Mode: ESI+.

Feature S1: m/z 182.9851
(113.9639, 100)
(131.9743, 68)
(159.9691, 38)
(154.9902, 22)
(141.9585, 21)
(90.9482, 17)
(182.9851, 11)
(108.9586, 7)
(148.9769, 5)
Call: Likely inorganic or metal-containing ion. RT = 444 s

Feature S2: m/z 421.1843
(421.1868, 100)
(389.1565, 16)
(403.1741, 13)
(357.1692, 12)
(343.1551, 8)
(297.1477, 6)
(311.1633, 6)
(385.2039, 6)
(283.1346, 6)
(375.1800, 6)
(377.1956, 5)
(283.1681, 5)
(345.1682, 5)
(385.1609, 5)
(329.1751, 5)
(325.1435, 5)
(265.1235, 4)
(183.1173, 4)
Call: Precursor loses H2O to 403.1741, CO2 to 377.1956, CH2O2 to 375.1800, CH2O2 + H2O to 357.1692. RT = 433 s

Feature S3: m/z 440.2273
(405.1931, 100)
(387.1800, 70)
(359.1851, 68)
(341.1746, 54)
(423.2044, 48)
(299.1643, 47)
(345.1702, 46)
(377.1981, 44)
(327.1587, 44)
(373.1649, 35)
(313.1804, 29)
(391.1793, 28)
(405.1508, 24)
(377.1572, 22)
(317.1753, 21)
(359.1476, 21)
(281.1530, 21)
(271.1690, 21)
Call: Likely formula C22H30O8 ([M+NH4]+, ion C22H34NO8+). RT = 429 s.
Fragment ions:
- 271.1690 = C18H23O2+ (C4H11NO6 lost)
- 281.1530 = C19H21O2+ (C3H13NO6 lost)
- 299.1643 = C19H23O3+ (C3H11NO5 lost)
- 313.1804 = C20H25O3+ (C2H9NO5 lost)
- 317.1753 = C19H25O4+ (C3H9NO4 lost)
- 327.1587 = C20H23O4+ (C2H11NO4 lost)
- 341.1746 = C21H25O4+ (CH9NO4 lost)
- 345.1702 = C20H25O5+ (C2H9NO3 lost)
- 359.1851 = C21H27O5+ (CH7NO3 lost)
- 373.1649 = C21H25O6+ (CH9NO2 lost)
- 387.1800 = C22H27O6+ (2 H2O + NH3 lost)

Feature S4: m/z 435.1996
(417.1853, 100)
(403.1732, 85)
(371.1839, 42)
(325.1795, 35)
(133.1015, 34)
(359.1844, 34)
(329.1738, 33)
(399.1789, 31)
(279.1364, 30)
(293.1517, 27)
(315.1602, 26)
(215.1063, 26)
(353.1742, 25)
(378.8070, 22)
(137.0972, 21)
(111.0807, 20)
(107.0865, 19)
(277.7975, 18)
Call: Precursor loses CH4O to 403.1732, 2 H2O to 399.1789, CH2O2 + H2O to 371.1839. Fragments with one fitting formula: 133.1015 C10H13+, 111.0807 C7H11O+. RT = 457 s

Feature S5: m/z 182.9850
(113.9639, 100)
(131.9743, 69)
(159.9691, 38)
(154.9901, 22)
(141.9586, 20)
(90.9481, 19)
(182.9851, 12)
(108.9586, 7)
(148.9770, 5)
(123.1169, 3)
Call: Likely inorganic or metal-containing ion. RT = 432 s

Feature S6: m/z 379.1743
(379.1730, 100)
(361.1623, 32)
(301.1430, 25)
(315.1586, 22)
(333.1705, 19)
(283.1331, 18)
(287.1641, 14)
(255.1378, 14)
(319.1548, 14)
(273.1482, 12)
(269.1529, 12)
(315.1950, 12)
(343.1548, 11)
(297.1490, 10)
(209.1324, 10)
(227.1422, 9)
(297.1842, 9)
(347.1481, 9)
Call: Precursor loses 2 H2O to 343.1548, CH2O2 to 333.1705, C2H4O2 to 319.1548, CH2O2 + H2O to 315.1586. RT = 434 s

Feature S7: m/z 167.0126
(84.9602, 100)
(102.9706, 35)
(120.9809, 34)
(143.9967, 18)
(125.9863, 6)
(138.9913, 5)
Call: Likely inorganic or metal-containing ion. RT = 457 s

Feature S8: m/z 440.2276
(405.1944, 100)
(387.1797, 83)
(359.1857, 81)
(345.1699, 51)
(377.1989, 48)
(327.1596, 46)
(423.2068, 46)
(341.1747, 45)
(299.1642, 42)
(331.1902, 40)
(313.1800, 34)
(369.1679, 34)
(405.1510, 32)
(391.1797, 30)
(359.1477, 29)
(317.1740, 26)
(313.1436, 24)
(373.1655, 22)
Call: Likely formula C22H30O8 ([M+NH4]+, ion C22H34NO8+). RT = 423 s.
Fragment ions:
- 299.1642 = C19H23O3+ (C3H11NO5 lost)
- 313.1436 = C19H21O4+ (C3H13NO4 lost)
- 313.1800 = C20H25O3+ (C2H9NO5 lost)
- 317.1740 = C19H25O4+ (C3H9NO4 lost)
- 327.1596 = C20H23O4+ (C2H11NO4 lost)
- 331.1902 = C20H27O4+ (C2H7NO4 lost)
- 341.1747 = C21H25O4+ (CH9NO4 lost)
- 345.1699 = C20H25O5+ (C2H9NO3 lost)
- 359.1857 = C21H27O5+ (CH7NO3 lost)
- 373.1655 = C21H25O6+ (CH9NO2 lost)
- 387.1797 = C22H27O6+ (2 H2O + NH3 lost)

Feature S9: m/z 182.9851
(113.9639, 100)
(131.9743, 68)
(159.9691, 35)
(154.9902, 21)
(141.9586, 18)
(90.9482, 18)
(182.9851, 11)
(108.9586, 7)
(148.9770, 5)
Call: Likely inorganic or metal-containing ion. RT = 438 s

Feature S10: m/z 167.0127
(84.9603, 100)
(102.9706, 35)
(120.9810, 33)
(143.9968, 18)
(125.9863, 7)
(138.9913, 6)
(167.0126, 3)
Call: Likely inorganic or metal-containing ion. RT = 428 s

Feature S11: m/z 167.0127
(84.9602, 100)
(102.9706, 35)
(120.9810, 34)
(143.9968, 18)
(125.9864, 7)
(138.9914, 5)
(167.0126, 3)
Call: Likely inorganic or metal-containing ion. RT = 446 s

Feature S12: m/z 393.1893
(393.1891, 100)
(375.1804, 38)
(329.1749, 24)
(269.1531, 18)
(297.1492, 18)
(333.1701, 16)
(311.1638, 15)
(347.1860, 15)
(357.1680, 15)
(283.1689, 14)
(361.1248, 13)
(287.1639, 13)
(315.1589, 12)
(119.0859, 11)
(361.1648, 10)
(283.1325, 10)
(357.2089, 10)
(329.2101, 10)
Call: Likely formula C21H28O7 ([M+H]+, ion C21H29O7+). RT = 448 s.
Fragment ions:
- 119.0859 = C9H11+
- 269.1531 = C18H21O2+ (C3H8O5 lost)
- 283.1325 = C18H19O3+ (C3H10O4 lost)
- 283.1689 = C19H23O2+ (C2H6O5 lost)
- 287.1639 = C18H23O3+ (C3H6O4 lost)
- 297.1492 = C19H21O3+ (C2H8O4 lost)
- 311.1638 = C20H23O3+ (CH6O4 lost)
- 315.1589 = C19H23O4+ (C2H6O3 lost)
- 329.1749 = C20H25O4+ (CH2O2 + H2O lost)
- 333.1701 = C19H25O5+ (C2H4O2 lost)
- 347.1860 = C20H27O5+ (CH2O2 lost)
- 361.1648 = C20H25O6+ (CH4O lost)
- 375.1804 = C21H27O6+ (H2O lost)
- 393.1891 = C21H29O7+ (precursor)

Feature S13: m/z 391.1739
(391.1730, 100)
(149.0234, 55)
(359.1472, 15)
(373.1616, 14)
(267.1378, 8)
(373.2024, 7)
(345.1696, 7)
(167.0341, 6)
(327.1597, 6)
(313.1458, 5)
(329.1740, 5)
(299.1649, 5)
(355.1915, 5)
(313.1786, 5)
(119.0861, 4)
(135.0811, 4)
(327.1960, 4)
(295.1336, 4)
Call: Formula candidates: C21H27O7+ (65% of fragment height). The first would be C21H26O7 as [M+H]+. Under C21H27O7+: fragments: 345.1696 C20H25O5+, 329.1740 C20H25O4+, 327.1597 C20H23O4+, 299.1649 C19H23O3+, 295.1336 C19H19O3+, 267.1378 C18H19O2+, 167.0341 C8H7O4+, 149.0234 C8H5O3+, 135.0811 C9H11O+, 119.0861 C9H11+. Precursor loses CH2O2 to 345.1696, CH2O2 + H2O to 327.1597. RT = 442 s

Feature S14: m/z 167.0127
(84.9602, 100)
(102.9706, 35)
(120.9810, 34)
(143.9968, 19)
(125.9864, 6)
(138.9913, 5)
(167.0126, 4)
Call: Likely inorganic or metal-containing ion. RT = 440 s

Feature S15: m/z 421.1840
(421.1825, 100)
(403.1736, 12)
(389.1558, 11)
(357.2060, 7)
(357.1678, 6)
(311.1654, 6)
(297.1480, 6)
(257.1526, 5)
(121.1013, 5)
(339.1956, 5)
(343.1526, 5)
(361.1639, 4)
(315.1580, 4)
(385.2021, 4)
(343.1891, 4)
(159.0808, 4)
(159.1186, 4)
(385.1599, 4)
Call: Precursor loses H2O to 403.1736, C2H4O2 to 361.1639, CH2O2 + H2O to 357.1678. Fragments with one fitting formula: 121.1013 C9H13+. RT = 453 s

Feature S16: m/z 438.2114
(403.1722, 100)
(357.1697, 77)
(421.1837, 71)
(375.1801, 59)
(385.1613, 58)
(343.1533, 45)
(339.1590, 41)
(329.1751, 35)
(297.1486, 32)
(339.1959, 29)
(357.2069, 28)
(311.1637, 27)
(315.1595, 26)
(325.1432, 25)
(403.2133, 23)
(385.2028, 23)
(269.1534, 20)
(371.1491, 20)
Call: Likely formula C22H28O8 ([M+NH4]+, ion C22H32NO8+). RT = 421 s.
Fragment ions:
- 269.1534 = C18H21O2+ (C4H11NO6 lost)
- 297.1486 = C19H21O3+ (C3H11NO5 lost)
- 311.1637 = C20H23O3+ (C2H9NO5 lost)
- 315.1595 = C19H23O4+ (C3H9NO4 lost)
- 325.1432 = C20H21O4+ (C2H11NO4 lost)
- 329.1751 = C20H25O4+ (C2H7NO4 lost)
- 339.1590 = C21H23O4+ (CH9NO4 lost)
- 343.1533 = C20H23O5+ (C2H9NO3 lost)
- 357.1697 = C21H25O5+ (CH7NO3 lost)
- 371.1491 = C21H23O6+ (CH9NO2 lost)
- 375.1801 = C21H27O6+ (CH5NO2 lost)

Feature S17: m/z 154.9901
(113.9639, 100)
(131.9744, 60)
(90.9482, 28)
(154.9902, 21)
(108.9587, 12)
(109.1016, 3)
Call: Probably not a sample metabolite as such: iron adduct ion, FeC4H7N2O+. RT = 452 s

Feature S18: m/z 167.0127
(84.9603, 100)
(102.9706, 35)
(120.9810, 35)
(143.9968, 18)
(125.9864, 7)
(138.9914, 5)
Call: Likely inorganic or metal-containing ion. RT = 452 s

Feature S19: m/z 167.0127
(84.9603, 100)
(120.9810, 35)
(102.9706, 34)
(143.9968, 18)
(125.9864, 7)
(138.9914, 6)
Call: Likely inorganic or metal-containing ion. RT = 420 s

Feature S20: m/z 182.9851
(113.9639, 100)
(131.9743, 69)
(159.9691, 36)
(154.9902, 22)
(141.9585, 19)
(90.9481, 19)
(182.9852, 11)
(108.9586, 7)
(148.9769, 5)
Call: Likely inorganic or metal-containing ion. RT = 455 s

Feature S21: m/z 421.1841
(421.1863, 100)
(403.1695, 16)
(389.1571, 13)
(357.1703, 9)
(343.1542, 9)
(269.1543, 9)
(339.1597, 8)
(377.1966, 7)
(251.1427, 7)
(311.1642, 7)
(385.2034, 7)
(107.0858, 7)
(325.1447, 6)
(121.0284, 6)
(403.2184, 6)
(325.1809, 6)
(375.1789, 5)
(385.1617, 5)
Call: Precursor loses CH2O2 to 375.1789. Fragments with one fitting formula: 107.0858 C8H11+. RT = 439 s

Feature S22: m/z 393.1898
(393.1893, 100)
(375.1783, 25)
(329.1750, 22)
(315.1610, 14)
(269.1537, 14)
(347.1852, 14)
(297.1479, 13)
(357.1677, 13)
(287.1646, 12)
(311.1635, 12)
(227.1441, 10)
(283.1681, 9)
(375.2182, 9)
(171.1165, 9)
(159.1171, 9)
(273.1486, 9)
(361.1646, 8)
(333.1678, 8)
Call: Likely formula C21H28O7 ([M+H]+, ion C21H29O7+). RT = 454 s.
Fragment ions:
- 159.1171 = C12H15+
- 171.1165 = C13H15+
- 227.1441 = C16H19O+ (C5H10O6 lost)
- 269.1537 = C18H21O2+ (C3H8O5 lost)
- 273.1486 = C17H21O3+ (C4H8O4 lost)
- 287.1646 = C18H23O3+ (C3H6O4 lost)
- 297.1479 = C19H21O3+ (C2H8O4 lost)
- 311.1635 = C20H23O3+ (CH6O4 lost)
- 329.1750 = C20H25O4+ (CH2O2 + H2O lost)
- 347.1852 = C20H27O5+ (CH2O2 lost)
- 361.1646 = C20H25O6+ (CH4O lost)
- 393.1893 = C21H29O7+ (precursor)

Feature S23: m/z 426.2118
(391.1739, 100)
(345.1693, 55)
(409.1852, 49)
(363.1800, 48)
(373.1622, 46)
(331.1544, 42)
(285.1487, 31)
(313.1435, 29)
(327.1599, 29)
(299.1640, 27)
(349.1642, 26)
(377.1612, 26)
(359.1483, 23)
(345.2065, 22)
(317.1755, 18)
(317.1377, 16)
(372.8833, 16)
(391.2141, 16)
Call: Likely formula C21H28O8 ([M+NH4]+, ion C21H32NO8+). RT = 432 s.
Fragment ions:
- 285.1487 = C18H21O3+ (C3H11NO5 lost)
- 299.1640 = C19H23O3+ (C2H9NO5 lost)
- 313.1435 = C19H21O4+ (C2H11NO4 lost)
- 317.1377 = C18H21O5+ (C3H11NO3 lost)
- 317.1755 = C19H25O4+ (C2H7NO4 lost)
- 327.1599 = C20H23O4+ (CH9NO4 lost)
- 331.1544 = C19H23O5+ (C2H9NO3 lost)
- 345.1693 = C20H25O5+ (CH7NO3 lost)
- 349.1642 = C19H25O6+ (C2H7NO2 lost)
- 359.1483 = C20H23O6+ (CH9NO2 lost)
- 363.1800 = C20H27O6+ (CH5NO2 lost)
- 377.1612 = C20H25O7+ (CH7NO lost)
- 409.1852 = C21H29O8+ (NH3 lost)

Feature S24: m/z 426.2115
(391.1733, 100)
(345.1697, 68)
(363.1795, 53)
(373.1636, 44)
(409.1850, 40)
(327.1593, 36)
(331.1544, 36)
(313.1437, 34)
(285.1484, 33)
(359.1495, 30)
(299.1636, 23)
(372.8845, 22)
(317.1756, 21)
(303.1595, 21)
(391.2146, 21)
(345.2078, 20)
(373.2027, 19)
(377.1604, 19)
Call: Likely formula C21H28O8 ([M+NH4]+, ion C21H32NO8+). RT = 438 s.
Fragment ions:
- 285.1484 = C18H21O3+ (C3H11NO5 lost)
- 299.1636 = C19H23O3+ (C2H9NO5 lost)
- 303.1595 = C18H23O4+ (C3H9NO4 lost)
- 313.1437 = C19H21O4+ (C2H11NO4 lost)
- 317.1756 = C19H25O4+ (C2H7NO4 lost)
- 327.1593 = C20H23O4+ (CH9NO4 lost)
- 331.1544 = C19H23O5+ (C2H9NO3 lost)
- 345.1697 = C20H25O5+ (CH7NO3 lost)
- 359.1495 = C20H23O6+ (CH9NO2 lost)
- 363.1795 = C20H27O6+ (CH5NO2 lost)
- 373.1636 = C21H25O6+ (2 H2O + NH3 lost)
- 377.1604 = C20H25O7+ (CH7NO lost)
- 409.1850 = C21H29O8+ (NH3 lost)

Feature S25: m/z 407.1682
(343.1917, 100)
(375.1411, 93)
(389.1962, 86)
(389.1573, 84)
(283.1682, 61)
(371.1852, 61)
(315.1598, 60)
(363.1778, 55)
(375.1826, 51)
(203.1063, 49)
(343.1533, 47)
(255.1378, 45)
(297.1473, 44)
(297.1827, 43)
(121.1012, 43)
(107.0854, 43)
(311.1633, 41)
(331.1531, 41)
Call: Precursor loses H2O to 389.1573, CH2O2 + H2O to 343.1533. Fragments with one fitting formula: 121.1012 C9H13+, 107.0854 C8H11+. RT = 449 s

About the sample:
Source given for the study: environmental samples
Acquired on: Q Exactive
Run details: method: acidic mobile phase; material: seawater dissolved organic matter; setting: surface seawater, pier
Dataset: 2D-DOM I
